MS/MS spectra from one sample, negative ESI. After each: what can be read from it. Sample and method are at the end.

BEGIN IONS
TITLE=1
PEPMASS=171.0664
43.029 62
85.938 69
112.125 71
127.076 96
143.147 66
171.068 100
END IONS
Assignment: C8H11O4-; most likely C8H12O4 as [M-H]-. No structure assigned. The spectrum may be mixed. Retention 424 s. Collision energy 77.

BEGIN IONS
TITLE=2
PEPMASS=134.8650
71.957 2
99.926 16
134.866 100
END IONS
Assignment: Likely inorganic or metal-containing ion. A better scan would help confirm this. Estimated probability 0.78. The spectrum may be mixed. Retention 424 s. Collision energy 77.

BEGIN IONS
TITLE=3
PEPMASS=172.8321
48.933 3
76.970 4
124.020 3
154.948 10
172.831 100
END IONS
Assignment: Likely inorganic or metal-containing ion. Estimated probability 0.65. Retention 424 s. Collision energy 77.

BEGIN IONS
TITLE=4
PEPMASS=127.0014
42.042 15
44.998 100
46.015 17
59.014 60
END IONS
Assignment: Probably not a sample metabolite as such: salt cluster ion, C3H4O4Na-. A better scan would help confirm this. Estimated probability 0.94. Retention 424 s. Collision energy 77.

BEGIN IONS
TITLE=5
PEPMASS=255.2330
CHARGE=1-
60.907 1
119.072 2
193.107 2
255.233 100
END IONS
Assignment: Composition C16H31O2-; not identified further. Retention 425 s. Collision energy 77.

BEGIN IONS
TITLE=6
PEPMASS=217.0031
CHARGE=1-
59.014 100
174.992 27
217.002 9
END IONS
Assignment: Mass differences fit C2H2O to 174.992. Tentative formulas, best first: C4H11O6P2- (52% of fragment height). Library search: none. Retention 425 s. Collision energy 77.

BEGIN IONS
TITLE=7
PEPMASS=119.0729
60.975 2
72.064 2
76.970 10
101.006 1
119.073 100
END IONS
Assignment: Likely inorganic or metal-containing ion. Estimated probability 0.80. Retention 425 s. Collision energy 77.

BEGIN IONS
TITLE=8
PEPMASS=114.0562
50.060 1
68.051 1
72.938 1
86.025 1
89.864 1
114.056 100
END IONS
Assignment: Composition C5H8NO2-; not identified further. Retention 426 s. Collision energy 77.

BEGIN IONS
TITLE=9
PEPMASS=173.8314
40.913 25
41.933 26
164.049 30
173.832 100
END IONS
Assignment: Likely inorganic or metal-containing ion. A better scan would help confirm this. Estimated probability 0.78. Retention 426 s. Collision energy 77.

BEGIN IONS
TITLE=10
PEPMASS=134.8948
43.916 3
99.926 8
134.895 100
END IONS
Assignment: Likely inorganic or metal-containing ion. A better scan would help confirm this. Estimated probability 0.78. The spectrum may be mixed. Retention 427 s. Collision energy 77.

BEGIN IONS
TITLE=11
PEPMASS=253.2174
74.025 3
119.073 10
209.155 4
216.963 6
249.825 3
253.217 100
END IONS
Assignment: C16H29O2-; most likely C16H30O2 as [M-H]-. No structure assigned. Retention 427 s. Collision energy 77.

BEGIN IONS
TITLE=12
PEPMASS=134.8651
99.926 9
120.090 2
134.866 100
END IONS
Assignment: Likely inorganic or metal-containing ion. A better scan would help confirm this. Estimated probability 0.78. The spectrum may be mixed. Retention 428 s. Collision energy 77.

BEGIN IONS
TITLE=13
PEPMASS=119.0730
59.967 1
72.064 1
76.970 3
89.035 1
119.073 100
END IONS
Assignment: Likely inorganic or metal-containing ion. A better scan would help confirm this. Estimated probability 0.78. Retention 428 s. Collision energy 77.

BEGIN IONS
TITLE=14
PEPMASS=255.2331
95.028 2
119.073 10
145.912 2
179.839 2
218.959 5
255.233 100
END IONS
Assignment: Composition C16H31O2-; not identified further. Retention 428 s. Collision energy 77.

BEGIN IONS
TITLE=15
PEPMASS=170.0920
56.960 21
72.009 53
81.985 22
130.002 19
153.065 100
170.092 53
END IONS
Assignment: Mass differences fit NH3 to 153.065. Formula: undetermined. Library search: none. Retention 429 s. Collision energy 77.

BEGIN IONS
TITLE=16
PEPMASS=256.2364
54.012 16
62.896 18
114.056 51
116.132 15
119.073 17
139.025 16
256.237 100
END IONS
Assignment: Composition C16H31O2-; not identified further. The selected precursor is its M+1 isotope peak. Retention 429 s. Collision energy 77.

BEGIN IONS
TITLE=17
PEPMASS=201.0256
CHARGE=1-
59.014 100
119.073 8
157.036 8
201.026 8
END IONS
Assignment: Tentative formulas, best first: C5H13O4S2- (56% of fragment height). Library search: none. Retention 430 s. Collision energy 77.

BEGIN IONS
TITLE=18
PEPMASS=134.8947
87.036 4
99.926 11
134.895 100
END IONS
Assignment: Likely inorganic or metal-containing ion. A better scan would help confirm this. Estimated probability 0.78. The spectrum may be mixed. Retention 430 s. Collision energy 77.

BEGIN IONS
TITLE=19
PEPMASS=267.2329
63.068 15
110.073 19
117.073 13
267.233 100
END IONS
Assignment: Tentative composition C17H31O2-. Retention 431 s. Collision energy 77.

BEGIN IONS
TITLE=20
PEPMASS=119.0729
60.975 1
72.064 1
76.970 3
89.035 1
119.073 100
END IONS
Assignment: Likely inorganic or metal-containing ion. A better scan would help confirm this. Estimated probability 0.78. Retention 431 s. Collision energy 77.

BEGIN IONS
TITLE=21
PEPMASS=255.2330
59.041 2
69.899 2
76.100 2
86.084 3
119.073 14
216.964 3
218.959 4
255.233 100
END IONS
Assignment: Tentative composition C16H31O2-. Retention 432 s. Collision energy 77.

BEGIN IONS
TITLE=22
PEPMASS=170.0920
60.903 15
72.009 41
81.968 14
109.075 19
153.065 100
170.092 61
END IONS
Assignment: Mass differences fit NH3 to 153.065. Formula: undetermined. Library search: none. Retention 433 s. Collision energy 77.

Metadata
Acquired on: Thermo Orbitrap Exploris 240
Sample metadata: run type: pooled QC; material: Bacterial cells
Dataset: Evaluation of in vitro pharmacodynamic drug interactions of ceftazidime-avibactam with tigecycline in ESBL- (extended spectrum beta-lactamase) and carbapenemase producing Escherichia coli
